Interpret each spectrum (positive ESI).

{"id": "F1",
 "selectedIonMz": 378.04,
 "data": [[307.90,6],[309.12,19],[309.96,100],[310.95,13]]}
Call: Likely inorganic or metal-containing ion. Retention 45.4 min. Collision energy 35.

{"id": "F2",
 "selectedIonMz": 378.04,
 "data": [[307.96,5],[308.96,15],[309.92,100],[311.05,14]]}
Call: Likely inorganic or metal-containing ion. Retention 45.7 min. Collision energy 35.

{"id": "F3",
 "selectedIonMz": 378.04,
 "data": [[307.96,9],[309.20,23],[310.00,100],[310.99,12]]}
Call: Likely inorganic or metal-containing ion. A better scan would help confirm this. Retention 45.6 min. Collision energy 35.

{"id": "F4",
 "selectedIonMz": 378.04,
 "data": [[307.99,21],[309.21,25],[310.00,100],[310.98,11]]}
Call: Likely inorganic or metal-containing ion. A better scan would help confirm this. Retention 45.7 min. Collision energy 35.

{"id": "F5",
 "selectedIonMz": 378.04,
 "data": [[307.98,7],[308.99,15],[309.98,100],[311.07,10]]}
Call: Likely inorganic or metal-containing ion. Retention 45.4 min. Collision energy 35.

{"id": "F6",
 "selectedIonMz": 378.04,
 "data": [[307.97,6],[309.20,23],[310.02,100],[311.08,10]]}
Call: Likely inorganic or metal-containing ion. A better scan would help confirm this. Retention 45.4 min. Collision energy 35.

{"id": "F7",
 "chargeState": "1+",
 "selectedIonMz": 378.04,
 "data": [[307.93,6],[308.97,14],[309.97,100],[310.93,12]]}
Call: Likely inorganic or metal-containing ion. Retention 45.3 min. Collision energy 35.

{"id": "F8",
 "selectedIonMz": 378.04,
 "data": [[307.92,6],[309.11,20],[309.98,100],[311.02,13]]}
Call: Likely inorganic or metal-containing ion. A better scan would help confirm this. Retention 45.4 min. Collision energy 35.

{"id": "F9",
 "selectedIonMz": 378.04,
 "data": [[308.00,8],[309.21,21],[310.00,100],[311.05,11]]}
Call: Likely inorganic or metal-containing ion. A better scan would help confirm this. Retention 45.5 min. Collision energy 35.

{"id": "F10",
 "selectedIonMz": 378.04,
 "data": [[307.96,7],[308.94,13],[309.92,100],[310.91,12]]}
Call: Likely inorganic or metal-containing ion. Retention 45.5 min. Collision energy 35.

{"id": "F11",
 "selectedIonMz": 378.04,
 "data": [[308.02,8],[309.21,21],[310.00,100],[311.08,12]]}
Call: Likely inorganic or metal-containing ion. A better scan would help confirm this. Retention 45.4 min. Collision energy 35.

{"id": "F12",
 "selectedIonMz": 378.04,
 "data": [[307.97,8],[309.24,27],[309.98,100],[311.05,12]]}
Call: Likely inorganic or metal-containing ion. Retention 45.4 min. Collision energy 35.

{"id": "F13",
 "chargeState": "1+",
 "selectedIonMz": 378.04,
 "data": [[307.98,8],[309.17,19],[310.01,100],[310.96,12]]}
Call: Likely inorganic or metal-containing ion. A better scan would help confirm this. Retention 45.4 min. Collision energy 35.

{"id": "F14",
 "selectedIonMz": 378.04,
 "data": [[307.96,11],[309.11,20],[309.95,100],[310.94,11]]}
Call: Likely inorganic or metal-containing ion. Retention 45.5 min. Collision energy 35.

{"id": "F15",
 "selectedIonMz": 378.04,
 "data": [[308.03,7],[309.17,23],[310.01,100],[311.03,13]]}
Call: Likely inorganic or metal-containing ion. A better scan would help confirm this. Retention 45.6 min. Collision energy 35.

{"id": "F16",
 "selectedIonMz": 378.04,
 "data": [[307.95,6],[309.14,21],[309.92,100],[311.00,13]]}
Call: Likely inorganic or metal-containing ion. A better scan would help confirm this. Retention 45.6 min. Collision energy 35.

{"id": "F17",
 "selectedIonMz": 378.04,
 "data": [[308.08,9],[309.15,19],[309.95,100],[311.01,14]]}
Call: Likely inorganic or metal-containing ion. A better scan would help confirm this. Retention 45.5 min. Collision energy 35.

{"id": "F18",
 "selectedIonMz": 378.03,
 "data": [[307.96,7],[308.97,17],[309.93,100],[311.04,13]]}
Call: Likely inorganic or metal-containing ion. A better scan would help confirm this. Retention 45.6 min. Collision energy 35.

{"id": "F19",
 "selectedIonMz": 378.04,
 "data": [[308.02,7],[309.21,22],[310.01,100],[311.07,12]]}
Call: Likely inorganic or metal-containing ion. A better scan would help confirm this. Retention 45.3 min. Collision energy 35.

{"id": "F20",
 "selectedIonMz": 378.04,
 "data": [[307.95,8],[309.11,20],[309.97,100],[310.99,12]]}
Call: Likely inorganic or metal-containing ion. Retention 45.7 min. Collision energy 35.

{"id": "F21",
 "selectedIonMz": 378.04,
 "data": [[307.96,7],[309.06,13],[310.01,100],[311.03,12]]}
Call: Likely inorganic or metal-containing ion. A better scan would help confirm this. Retention 45.5 min. Collision energy 35.

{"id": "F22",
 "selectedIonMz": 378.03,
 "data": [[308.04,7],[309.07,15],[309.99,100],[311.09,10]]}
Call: Likely inorganic or metal-containing ion. A better scan would help confirm this. Retention 45.6 min. Collision energy 35.

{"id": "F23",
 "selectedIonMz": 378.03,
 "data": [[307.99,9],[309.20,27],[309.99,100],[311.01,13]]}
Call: Likely inorganic or metal-containing ion. A better scan would help confirm this. Retention 45.5 min. Collision energy 35.

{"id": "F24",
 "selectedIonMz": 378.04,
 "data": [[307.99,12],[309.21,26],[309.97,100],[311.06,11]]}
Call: Likely inorganic or metal-containing ion. A better scan would help confirm this. Retention 45.6 min. Collision energy 35.

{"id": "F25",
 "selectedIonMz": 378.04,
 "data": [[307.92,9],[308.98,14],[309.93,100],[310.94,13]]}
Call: Likely inorganic or metal-containing ion. A better scan would help confirm this. Retention 45.6 min. Collision energy 35.

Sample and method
Listed for the study as a whole: Arabidopsis thaliana, blank sample
Instrument: LTQ-FT (Thermo Fisher Scientific)
This injection: tissue: leaf; genotype: wild-type; ecotype: Col-0; organism: Arabidopsis thaliana
Data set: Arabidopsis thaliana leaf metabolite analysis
